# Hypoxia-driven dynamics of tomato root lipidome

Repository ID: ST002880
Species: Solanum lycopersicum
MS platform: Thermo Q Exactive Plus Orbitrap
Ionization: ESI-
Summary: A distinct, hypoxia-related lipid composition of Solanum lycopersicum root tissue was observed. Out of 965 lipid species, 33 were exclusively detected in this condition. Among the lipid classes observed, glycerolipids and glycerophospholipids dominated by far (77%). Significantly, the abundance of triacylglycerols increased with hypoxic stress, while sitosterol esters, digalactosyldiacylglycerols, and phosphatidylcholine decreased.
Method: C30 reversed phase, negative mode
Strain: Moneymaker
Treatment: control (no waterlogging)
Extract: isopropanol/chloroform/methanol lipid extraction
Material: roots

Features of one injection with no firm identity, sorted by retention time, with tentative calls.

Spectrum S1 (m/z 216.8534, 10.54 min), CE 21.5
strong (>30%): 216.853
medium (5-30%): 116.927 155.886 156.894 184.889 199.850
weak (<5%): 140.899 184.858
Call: Reads as inorganic or metal-containing ion. Confidence 0.80.

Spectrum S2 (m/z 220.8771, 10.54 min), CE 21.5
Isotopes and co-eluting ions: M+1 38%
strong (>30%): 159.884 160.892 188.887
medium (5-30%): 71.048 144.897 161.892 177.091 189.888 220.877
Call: Reads as inorganic or metal-containing ion. Confidence 0.80.

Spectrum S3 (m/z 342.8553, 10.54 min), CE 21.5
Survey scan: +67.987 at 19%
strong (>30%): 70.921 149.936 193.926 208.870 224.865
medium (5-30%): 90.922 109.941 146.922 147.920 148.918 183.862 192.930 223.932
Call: Reads as inorganic or metal-containing ion. Confidence 0.80.
